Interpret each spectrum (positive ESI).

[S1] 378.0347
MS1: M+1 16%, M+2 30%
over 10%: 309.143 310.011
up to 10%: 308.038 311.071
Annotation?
Likely inorganic or metal-containing ion. A better scan would help confirm this. (p = 0.78). Retention time: 34.5 min. Collision energy 35.

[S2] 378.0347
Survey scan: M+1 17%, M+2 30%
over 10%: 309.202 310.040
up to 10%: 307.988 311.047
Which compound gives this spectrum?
Likely inorganic or metal-containing ion. A better scan would help confirm this. (p = 0.78). Retention time: 34.6 min. Collision energy 35.

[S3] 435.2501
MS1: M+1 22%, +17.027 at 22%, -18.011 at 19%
over 10%: 263.235 [C18H31O+ loss of C3H9O6P] 337.274 [C21H37O3+ loss of H3PO4] 416.964
up to 10%: 155.117 173.051 245.304
Annotation?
Probably LPA 18:2, C21H39O7P, as [M+H]+. (p = 0.71). Retention time: 34.4 min. Collision energy 35.

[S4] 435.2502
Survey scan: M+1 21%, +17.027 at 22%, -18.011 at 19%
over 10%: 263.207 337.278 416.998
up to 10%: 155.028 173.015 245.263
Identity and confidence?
Tentative composition C21H40O7P+. A better scan would help confirm this. Much of the strong signal is not assigned to this ion. Retention time: 34.5 min. Collision energy 35.

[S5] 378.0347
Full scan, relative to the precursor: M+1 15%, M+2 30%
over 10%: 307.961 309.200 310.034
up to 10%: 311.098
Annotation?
Likely inorganic or metal-containing ion. A better scan would help confirm this. (p = 0.78). Retention time: 34.5 min. Collision energy 35.

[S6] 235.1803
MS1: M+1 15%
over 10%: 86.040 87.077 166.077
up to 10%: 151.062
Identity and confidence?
Tentative composition C14H23N2O+. Much of the strong signal is not assigned to this ion. Retention time: 34.4 min. Collision energy 35.

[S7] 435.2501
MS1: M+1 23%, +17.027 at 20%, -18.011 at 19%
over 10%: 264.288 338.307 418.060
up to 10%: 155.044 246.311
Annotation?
Tentative composition C21H40O7P+. A better scan would help confirm this. Much of the strong signal is not assigned to this ion. Retention time: 34.5 min. Collision energy 35.

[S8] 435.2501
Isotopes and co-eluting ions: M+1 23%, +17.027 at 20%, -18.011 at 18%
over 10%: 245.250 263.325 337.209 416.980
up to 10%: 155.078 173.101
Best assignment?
Tentative composition C21H40O7P+. A better scan would help confirm this. Much of the strong signal is not assigned to this ion. Retention time: 34.5 min. Collision energy 35.

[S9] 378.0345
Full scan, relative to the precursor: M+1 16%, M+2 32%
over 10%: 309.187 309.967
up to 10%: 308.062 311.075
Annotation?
Likely inorganic or metal-containing ion. A better scan would help confirm this. (p = 0.78). Retention time: 34.6 min. Collision energy 35.

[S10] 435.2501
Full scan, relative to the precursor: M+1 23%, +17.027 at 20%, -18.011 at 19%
over 10%: 263.239 [C18H31O+ loss of C3H9O6P] 337.252 [C17H38O4P+ loss of C4H2O3] 417.000
up to 10%: 154.979 173.079 245.283
What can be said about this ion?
A weak lead: LPA 18:2, C21H39O7P, [M+H]+. A better scan would help confirm this. (p = 0.68). Retention time: 34.5 min. Collision energy 35.

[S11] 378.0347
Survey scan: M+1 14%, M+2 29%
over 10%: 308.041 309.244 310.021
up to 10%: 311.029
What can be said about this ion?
Likely inorganic or metal-containing ion. A better scan would help confirm this. (p = 0.78). Retention time: 34.4 min. Collision energy 35.

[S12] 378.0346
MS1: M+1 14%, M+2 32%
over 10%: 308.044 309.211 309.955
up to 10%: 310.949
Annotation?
Likely inorganic or metal-containing ion. (p = 0.80). Retention time: 34.5 min. Collision energy 35.

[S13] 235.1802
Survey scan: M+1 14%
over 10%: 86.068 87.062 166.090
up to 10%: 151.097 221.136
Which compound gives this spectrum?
Tentative composition C14H23N2O+. Much of the strong signal is not assigned to this ion. Retention time: 34.4 min. Collision energy 35.

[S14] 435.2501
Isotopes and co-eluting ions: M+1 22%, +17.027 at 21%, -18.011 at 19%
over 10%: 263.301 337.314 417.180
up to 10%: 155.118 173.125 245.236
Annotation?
Tentative composition C21H40O7P+. A better scan would help confirm this. Much of the strong signal is not assigned to this ion. Retention time: 34.5 min. Collision energy 35.

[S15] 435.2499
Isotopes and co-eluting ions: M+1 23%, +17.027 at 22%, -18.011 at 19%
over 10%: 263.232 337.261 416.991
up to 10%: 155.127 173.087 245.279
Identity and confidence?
Tentative composition C21H40O7P+. A better scan would help confirm this. Retention time: 34.6 min. Collision energy 35.

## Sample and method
Listed for the study as a whole: Jatropha curcas, blank sample
Acquired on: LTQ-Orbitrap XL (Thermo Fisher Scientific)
Sample: organism: Jatropha curcas; dev stage: stage 1 (female flower-buds); isolate: KDRI2022_SE15_JC0001; tissue: fruit
Project: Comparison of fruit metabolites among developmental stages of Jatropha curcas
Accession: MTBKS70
